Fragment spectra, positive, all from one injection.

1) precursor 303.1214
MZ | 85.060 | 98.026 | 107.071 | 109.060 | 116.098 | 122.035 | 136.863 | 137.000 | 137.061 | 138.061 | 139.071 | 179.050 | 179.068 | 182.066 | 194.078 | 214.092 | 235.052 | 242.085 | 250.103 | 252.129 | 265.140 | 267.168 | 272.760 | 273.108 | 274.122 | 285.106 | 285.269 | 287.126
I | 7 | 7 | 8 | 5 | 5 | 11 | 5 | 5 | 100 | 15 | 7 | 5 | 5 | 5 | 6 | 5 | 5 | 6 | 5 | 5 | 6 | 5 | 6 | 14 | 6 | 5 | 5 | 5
assignment | - | - | C4H11O3+ (C13H8O2 lost) | - | - | - | - | - | C8H9O2+ (C9H10O3 lost) | - | - | - | C10H11O3+ (C7H8O2 lost) | - | - | - | - | - | - | - | - | - | - | - | - | - | - | -
What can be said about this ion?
C17H19O5+; most likely C17H18O5 as [M+H]+. No structure assigned. tR 2.2 min.

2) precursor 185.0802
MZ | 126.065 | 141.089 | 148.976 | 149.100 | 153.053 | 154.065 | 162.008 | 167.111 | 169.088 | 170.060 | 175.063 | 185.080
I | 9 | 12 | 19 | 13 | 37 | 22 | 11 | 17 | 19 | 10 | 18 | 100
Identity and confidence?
C9H13O4+; most likely C9H12O4 as [M+H]+. No structure assigned. tR 2.2 min.

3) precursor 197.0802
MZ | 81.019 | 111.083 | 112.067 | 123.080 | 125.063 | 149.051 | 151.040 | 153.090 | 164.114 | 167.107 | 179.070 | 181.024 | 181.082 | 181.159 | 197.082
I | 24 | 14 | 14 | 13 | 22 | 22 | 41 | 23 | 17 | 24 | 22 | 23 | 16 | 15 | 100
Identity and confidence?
Best ion formula, uncertain: C10H13O4+. tR 2.2 min.

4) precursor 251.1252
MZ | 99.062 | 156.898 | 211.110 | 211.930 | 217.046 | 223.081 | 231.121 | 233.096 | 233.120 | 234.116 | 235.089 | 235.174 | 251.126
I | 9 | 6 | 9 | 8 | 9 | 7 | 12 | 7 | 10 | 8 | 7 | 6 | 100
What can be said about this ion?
Best ion formula, uncertain: C12H20NaO4+. This scan alone may not settle the call. tR 2.3 min.

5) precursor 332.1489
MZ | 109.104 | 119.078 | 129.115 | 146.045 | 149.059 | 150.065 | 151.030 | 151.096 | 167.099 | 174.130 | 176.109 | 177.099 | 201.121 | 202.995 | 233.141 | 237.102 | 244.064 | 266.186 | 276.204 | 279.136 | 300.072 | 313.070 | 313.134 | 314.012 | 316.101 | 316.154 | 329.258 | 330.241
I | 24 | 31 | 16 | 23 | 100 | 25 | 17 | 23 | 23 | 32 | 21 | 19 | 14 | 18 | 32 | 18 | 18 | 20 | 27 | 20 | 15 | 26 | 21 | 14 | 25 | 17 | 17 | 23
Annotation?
Best ion formula, uncertain: C18H22NO5+. tR 2.4 min.

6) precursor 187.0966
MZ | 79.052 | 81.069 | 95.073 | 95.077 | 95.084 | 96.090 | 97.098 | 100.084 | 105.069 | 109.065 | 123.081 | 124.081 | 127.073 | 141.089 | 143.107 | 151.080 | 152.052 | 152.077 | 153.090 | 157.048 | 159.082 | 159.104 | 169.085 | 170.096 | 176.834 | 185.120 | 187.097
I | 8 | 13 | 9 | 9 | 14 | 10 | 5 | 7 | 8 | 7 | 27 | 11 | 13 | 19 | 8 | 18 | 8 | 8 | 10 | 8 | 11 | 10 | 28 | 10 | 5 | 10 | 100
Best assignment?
C9H15O4+; most likely C9H14O4 as [M+H]+. No structure assigned. tR 2.4 min.

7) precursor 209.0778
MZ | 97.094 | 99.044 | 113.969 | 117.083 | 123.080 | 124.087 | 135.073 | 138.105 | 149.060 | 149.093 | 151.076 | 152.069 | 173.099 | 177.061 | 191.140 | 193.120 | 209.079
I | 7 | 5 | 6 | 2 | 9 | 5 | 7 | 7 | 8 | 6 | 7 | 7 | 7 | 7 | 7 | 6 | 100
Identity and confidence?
Ion formula C9H14NaO4+; adduct and structure open. Another ion of the same compound would help confirm this. tR 2.4 min.

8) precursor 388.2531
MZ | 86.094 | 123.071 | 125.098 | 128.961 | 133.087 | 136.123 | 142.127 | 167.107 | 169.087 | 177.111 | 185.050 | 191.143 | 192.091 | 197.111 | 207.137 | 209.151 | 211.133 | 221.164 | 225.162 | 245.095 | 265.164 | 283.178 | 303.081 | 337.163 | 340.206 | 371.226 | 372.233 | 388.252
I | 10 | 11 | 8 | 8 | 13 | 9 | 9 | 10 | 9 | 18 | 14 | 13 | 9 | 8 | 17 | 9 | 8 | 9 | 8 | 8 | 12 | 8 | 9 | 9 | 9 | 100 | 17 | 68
assignment | - | - | - | - | C6H13O3+ from *CCOCCOCCO | - | - | C10H15O2+ | C9H13O3+ | C8H17O4+ from *CCOCCOCCOCCO | - | C13H19O+ (C3H19NO8 lost) | - | - | C13H19O2+ (C3H19NO7 lost) | - | C12H19O3+ (C4H19NO6 lost) | - | - | - | - | - | - | - | - | C16H35O9+ (NH3 lost) | - | precursor
Best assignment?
[M+NH4]+ of C16H34O9, probably Octaethylene glycol, OCCOCCOCCOCCOCCOCCOCCOCCO. Likely class: Organooxygen compounds. This scan alone may not settle the call. tR 2.5 min.
Candidates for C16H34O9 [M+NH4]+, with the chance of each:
  Octaethylene glycol, OCCOCCOCCOCCOCCOCCOCCOCCO, p=0.83
  none of these, p=0.17

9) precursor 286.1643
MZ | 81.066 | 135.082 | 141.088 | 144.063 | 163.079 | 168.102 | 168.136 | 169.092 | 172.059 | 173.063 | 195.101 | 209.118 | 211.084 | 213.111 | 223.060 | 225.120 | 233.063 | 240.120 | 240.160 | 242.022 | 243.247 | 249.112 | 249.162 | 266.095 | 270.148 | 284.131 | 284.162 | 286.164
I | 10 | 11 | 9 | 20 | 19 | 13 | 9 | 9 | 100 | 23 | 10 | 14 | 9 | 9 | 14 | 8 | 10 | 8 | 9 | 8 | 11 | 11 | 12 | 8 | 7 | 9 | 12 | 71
assignment | - | C9H11O+ (C5H13NO4 lost) | - | - | - | C9H14NO2+ (C5H10O3 lost) | - | - | C7H10NO4+ (C7H14O lost) | - | C11H15O3+ (C3H9NO2 lost) | C12H17O3+ (C2H7NO2 lost) | - | C11H17O4+ (C3H7NO lost) | - | - | - | - | C13H22NO3+ (CH2O2 lost) | - | - | - | - | - | - | - | - | precursor
Best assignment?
C14H24NO5+; most likely C14H23NO5 as [M+H]+. No structure assigned. Likely class: Carboxylic acids and derivatives. This scan alone may not settle the call. tR 2.5 min.

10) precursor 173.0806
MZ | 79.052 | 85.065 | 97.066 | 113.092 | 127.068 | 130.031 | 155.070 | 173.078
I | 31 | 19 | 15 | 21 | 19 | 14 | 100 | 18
assignment | - | C5H9O+ (C3H4O3 lost) | C6H9O+ (C2H4O3 lost) | - | - | - | C8H11O3+ (H2O lost) | -
What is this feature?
C8H13O4+; most likely C8H12O4 as [M+H]+. No structure assigned. tR 2.5 min.
Candidates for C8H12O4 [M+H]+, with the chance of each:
  5-cyclopropyl-5-(hydroxymethyl)-1,4-dioxan-2-one, O=C1COC(CO)(C2CC2)CO1, p=0.14
  none of these, p=0.86

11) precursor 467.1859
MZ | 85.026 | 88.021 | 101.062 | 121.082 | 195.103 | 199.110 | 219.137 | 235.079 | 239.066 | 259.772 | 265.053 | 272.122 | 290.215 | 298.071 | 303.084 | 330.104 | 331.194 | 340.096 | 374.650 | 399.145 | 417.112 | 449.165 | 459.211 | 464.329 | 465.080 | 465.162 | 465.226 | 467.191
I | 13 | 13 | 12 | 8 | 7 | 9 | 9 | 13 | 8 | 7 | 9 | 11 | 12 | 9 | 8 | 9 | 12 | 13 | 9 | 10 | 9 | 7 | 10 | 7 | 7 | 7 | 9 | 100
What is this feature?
Best ion formula, uncertain: C21H32NaO10+. Another ion of the same compound would help confirm this. tR 2.5 min.

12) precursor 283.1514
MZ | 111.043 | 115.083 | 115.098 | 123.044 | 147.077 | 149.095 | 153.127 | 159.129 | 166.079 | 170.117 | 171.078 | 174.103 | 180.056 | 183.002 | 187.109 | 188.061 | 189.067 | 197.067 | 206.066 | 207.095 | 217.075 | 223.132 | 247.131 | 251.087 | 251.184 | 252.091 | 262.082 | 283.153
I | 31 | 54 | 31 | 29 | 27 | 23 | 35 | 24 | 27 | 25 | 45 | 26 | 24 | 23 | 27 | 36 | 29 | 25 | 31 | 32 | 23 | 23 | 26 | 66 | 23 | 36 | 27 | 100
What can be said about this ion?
Best ion formula, uncertain: C15H23O5+. This scan alone may not settle the call. Much of the strong signal is not assigned to this ion. tR 2.5 min.

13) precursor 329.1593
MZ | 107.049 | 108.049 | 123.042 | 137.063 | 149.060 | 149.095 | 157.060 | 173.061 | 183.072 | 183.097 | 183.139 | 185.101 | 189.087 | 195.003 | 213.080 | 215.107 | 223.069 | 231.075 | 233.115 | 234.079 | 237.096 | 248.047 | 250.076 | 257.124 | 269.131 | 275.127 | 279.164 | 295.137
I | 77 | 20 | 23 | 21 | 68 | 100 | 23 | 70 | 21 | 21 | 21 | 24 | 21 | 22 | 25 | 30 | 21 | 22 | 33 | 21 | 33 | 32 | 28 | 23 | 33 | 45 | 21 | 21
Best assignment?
Best ion formula, uncertain: C16H25O7+. This scan alone may not settle the call. tR 2.6 min.

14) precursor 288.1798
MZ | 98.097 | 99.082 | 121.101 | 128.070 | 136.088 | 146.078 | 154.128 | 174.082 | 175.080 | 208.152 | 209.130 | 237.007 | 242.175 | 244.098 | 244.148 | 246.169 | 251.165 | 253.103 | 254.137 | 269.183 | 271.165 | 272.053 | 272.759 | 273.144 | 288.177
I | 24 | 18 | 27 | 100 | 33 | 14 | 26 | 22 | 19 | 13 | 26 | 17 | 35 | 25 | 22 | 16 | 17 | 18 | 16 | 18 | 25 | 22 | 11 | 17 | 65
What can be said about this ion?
Precursor loses C2H2O to 246.169, CH2O2 to 242.175. Fragments with one fitting formula: 98.097 C6H12N+. Tentative formulas, best first: C14H26NO5+ 0.32. tR 2.6 min.

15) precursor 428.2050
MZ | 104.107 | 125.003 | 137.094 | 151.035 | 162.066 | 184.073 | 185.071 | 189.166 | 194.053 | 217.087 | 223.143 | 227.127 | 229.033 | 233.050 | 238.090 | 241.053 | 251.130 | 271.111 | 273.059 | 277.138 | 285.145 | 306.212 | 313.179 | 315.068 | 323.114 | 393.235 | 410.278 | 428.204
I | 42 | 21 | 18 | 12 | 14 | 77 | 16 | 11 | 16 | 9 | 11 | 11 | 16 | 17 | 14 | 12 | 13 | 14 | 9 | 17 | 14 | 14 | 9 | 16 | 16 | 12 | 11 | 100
assignment | C5H14NO+ | - | - | - | - | C5H15NO4P+ | - | C14H21+ | - | C13H13O3+ | C10H24O3P+ | C12H19O4+ | - | - | - | - | C14H19O4+ (C3H16NO5P lost) | - | - | - | C11H26O6P+ (C6H9NO3 lost) | - | C13H30O6P+ (C4H5NO3 lost) | - | - | - | - | precursor
What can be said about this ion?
A weak lead: LPC 9:1;O2, C17H34NO9P, [M+H]+. tR 2.6 min.

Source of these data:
Organism: Homo sapiens
Mass spectrometer: maXis
Preparation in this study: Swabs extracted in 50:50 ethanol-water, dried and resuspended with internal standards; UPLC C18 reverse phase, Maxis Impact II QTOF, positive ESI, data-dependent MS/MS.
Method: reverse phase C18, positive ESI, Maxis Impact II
Clinical group: healthy
Material: skin swab, armpit
Time: Week 12
Project: Lululemon clothes study
Accession: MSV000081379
